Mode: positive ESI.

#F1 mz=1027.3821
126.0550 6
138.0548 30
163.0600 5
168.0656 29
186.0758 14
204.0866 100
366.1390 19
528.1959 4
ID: Tentatively CC(=O)NC1C(OC2C(CO)OC(O)C(NC(C)=O)C2OC2OC(C)C(O)C(O)C2O)OC(CO)C(OC2OC(COC3OC(CO)C(O)C(O)C3O)C(O)C(O)C2OC2OCC(O)C(O)C2O)C1O or a related isomer (C39H66N2O29, [M+H]+). Likely class: Organooxygen compounds. Retention time: 1.8 min.
Possible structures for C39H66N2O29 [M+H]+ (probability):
  CC(=O)NC1C(OC2C(CO)OC(O)C(NC(C)=O)C2OC2OC(C)C(O)C(O)C2O)OC(CO)C(OC2OC(COC3OC(CO)C(O)C(O)C3O)C(O)C(O)C2OC2OCC(O)C(O)C2O)C1O 0.16
  CC(=O)NC1C(OC2C(CO)OC(O)C(NC(C)=O)C2OC2OC(C)C(O)C(O)C2O)OC(CO)C(OC2OC(COC3OC(CO)C(O)C(O)C3O)C(O)C(O)C2OC2OC(CO)C(O)C2O)C1O 0.07
  CC(=O)NC1C(O)OC(CO)C(OC2OC(CO)C(OC3OC(COC4OC(CO)C(O)C(O)C4O)C(O)C(OC4OC(C)C(O)C(O)C4O)C3OC3OC(CO)C(O)C3O)C(O)C2NC(C)=O)C1O 0.05
  CC(=O)NC1C(OC2C(CO)OC(O)C(NC(C)=O)C2OC2OC(C)C(O)C(O)C2O)OC(CO)C(OC2OC(CO)C(O)C(OC3OC(CO)C(O)C(O)C3O)C2OC2OCC(O)C(O)C2O)C1O 0.04
  CC(=O)NC1C(O)OC(CO)C(OC2OC(CO)C(OC3OC(COC4OC(CO)C(O)C(O)C4O)C(O)C(OC4OC(C)C(O)C(O)C4O)C3OC3OCC(O)C(O)C3O)C(O)C2NC(C)=O)C1O 0.04
  other 0.64
Peaks:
  126.0550 C6H8NO2+
  138.0548 C7H8NO2+
  163.0600 C6H11O5+
  168.0656 C8H10NO3+
  186.0758 C8H12NO4+
  204.0866 C8H14NO5+
  366.1390 C14H24NO10+

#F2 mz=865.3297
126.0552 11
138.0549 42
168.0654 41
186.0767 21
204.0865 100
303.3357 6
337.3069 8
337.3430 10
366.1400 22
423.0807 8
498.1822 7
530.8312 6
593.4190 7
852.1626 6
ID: Tentatively CC(=O)NC1C(OC2C(CO)OC(O)C(NC(C)=O)C2OC2OC(C)C(O)C(O)C2O)OC(CO)C(OC2OC(CO)C(O)C(O)C2OC2OC(CO)C(O)C2O)C1O or a related isomer (C33H56N2O24, [M+H]+). Likely class: Organooxygen compounds. Retention time: 1.8 min.
Possible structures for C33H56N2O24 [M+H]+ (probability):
  CC(=O)NC1C(OC2C(CO)OC(O)C(NC(C)=O)C2OC2OC(C)C(O)C(O)C2O)OC(CO)C(OC2OC(CO)C(O)C(O)C2OC2OCC(O)C(O)C2O)C1O 0.13
  CC(=O)NC1C(OC2C(CO)OC(O)C(NC(C)=O)C2OC2OC(C)C(O)C(O)C2O)OC(CO)C(OC2OC(CO)C(O)C(O)C2OC2OC(CO)C(O)C2O)C1O 0.06
  other 0.81
Peaks:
  126.0552 C6H8NO2+
  138.0549 C7H8NO2+
  168.0654 C8H10NO3+
  186.0767 C8H12NO4+
  204.0865 C8H14NO5+
  366.1400 C14H24NO10+
  498.1822 C19H32NO14+

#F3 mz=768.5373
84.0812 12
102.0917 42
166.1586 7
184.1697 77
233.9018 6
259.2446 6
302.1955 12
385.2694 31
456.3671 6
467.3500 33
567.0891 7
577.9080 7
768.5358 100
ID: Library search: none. No formula scored well. Small ions: 166.1586 C11H20N+, 102.0917 C5H12NO+, 84.0812 C5H10N+. Retention time: 1.9 min.

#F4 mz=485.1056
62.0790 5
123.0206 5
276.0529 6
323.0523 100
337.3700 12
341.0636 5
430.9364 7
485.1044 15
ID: Likely formula C22H22O11 ([M+Na]+, ion C22H22NaO11+). Retention time: 3.1 min.
Possible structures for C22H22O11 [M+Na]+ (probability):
  Tectoridin, COc1c(OC2OC(CO)C(O)C(O)C2O)cc2occ(-c3ccc(O)cc3)c(=O)c2c1O 0.30
  COc1cc(O)c2c(=O)c(-c3ccc(O)cc3OC3OC(CO)C(O)C(O)C3O)coc2c1 0.06
  other 0.64
Peaks:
  323.0523 C16H12NaO6+
  341.0636 C16H14NaO7+
  485.1044 C22H22NaO11+ precursor

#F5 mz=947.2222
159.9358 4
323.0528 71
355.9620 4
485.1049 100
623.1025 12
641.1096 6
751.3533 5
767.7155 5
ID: Best ion formula, uncertain: C44H44NaO22+. Retention time: 3.7 min.
Peaks:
  323.0528 C16H12NaO6+
  641.1096 C28H26NaO16+

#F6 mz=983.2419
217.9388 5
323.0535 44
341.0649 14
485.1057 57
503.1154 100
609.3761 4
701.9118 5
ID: Best ion formula, uncertain: C44H48NaO24+. Retention time: 3.7 min.
Peaks:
  323.0535 C16H12NaO6+
  485.1057 C22H22NaO11+

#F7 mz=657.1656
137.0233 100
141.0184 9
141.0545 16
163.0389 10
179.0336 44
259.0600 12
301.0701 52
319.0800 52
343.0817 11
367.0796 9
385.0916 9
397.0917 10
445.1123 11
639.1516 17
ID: Likely formula C28H32O18 ([M+H]+, ion C28H33O18+). Retention time: 3.7 min.
Peaks:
  137.0233 C7H5O3+
  141.0184 C6H5O4+
  141.0545 C7H9O3+
  163.0389 C9H7O3+
  179.0336 C9H7O4+
  259.0600 C14H11O5+
  301.0701 C16H13O6+
  319.0800 C16H15O7+
  343.0817 C18H15O7+
  385.0916 C20H17O8+
  397.0917 C21H17O8+
  445.1123 C22H21O10+

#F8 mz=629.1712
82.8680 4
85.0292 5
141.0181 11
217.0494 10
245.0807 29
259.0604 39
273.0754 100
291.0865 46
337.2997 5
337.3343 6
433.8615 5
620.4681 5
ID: Likely formula C27H32O17 ([M+H]+, ion C27H33O17+). Retention time: 3.8 min.
Peaks:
  85.0292 C4H5O2+
  141.0181 C6H5O4+
  217.0494 C12H9O4+
  245.0807 C14H13O4+
  259.0604 C14H11O5+
  273.0754 C15H13O5+
  291.0865 C15H15O6+

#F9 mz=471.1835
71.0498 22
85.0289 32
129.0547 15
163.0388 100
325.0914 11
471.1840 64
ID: Best ion formula, uncertain: C22H31O11+. This scan alone may not settle the call. Retention time: 4.2 min.
Peaks:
  71.0498 C4H7O+
  85.0289 C4H5O2+
  129.0547 C6H9O3+
  163.0388 C9H7O3+
  325.0914 C15H17O8+
  471.1840 C22H31O11+ precursor

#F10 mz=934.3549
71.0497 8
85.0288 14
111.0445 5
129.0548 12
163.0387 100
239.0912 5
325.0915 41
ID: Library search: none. No formula scored well. Small ions: 129.0548 C6H9O3+, 85.0288 C4H5O2+, 71.0497 C4H7O+. Retention time: 4.4 min.

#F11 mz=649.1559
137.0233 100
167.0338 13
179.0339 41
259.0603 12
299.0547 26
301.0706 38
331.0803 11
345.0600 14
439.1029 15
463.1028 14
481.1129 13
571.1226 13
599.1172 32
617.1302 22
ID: Likely formula C33H28O14 ([M+H]+, ion C33H29O14+). Retention time: 4.5 min.
Peaks:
  137.0233 C7H5O3+
  167.0338 C8H7O4+
  179.0339 C9H7O4+
  259.0603 C14H11O5+
  299.0547 C16H11O6+
  301.0706 C16H13O6+
  331.0803 C17H15O7+
  345.0600 C17H13O8+
  439.1029 C23H19O9+
  463.1028 C25H19O9+
  481.1129 C25H21O10+
  571.1226 C31H23O11+ (C2H6O3 lost)
  599.1172 C32H23O12+ (CH6O2 lost)
  617.1302 C32H25O13+ (CH4O lost)

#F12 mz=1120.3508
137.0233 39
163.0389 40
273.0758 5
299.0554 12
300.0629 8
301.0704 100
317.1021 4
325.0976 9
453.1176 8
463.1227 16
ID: Best ion formula, uncertain: C51H62NO27+. Another ion of the same compound would help confirm this. Retention time: 4.5 min.
Peaks:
  137.0233 C7H5O3+
  163.0389 C9H7O3+
  273.0758 C15H13O5+
  299.0554 C16H11O6+
  301.0704 C16H13O6+
  317.1021 C17H17O6+
  453.1176 C24H21O9+
  463.1227 C22H23O11+

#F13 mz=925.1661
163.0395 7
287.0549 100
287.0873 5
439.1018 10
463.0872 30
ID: Best ion formula, uncertain: C42H37O24+. Retention time: 4.6 min.
Peaks:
  163.0395 C9H7O3+
  287.0549 C15H11O6+
  439.1018 C23H19O9+
  463.0872 C21H19O12+

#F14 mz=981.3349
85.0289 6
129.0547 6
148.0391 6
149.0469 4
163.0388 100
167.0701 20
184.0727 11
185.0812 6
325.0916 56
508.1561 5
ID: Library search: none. No formula scored well. Small ions: 129.0547 C6H9O3+, 85.0289 C4H5O2+. Retention time: 4.7 min.

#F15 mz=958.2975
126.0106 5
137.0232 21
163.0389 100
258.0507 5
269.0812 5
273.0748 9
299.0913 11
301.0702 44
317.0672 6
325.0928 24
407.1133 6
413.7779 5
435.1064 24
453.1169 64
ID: Best ion formula, uncertain: C45H52NO22+. Another ion of the same compound would help confirm this. Retention time: 4.9 min.
Peaks:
  137.0232 C7H5O3+
  163.0389 C9H7O3+
  269.0812 C16H13O4+
  273.0748 C15H13O5+
  299.0913 C17H15O5+
  301.0702 C16H13O6+
  317.0672 C16H13O7+
  325.0928 C15H17O8+
  407.1133 C23H19O7+
  435.1064 C24H19O8+
  453.1169 C24H21O9+

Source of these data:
Sample origin: Hemigraphis
MS platform: Orbitrap Fusion
Study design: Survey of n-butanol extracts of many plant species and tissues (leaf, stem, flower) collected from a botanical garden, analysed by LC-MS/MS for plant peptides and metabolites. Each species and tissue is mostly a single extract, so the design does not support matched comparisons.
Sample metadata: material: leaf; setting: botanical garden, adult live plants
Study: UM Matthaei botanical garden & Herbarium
Keywords: Plant peptides
Accession: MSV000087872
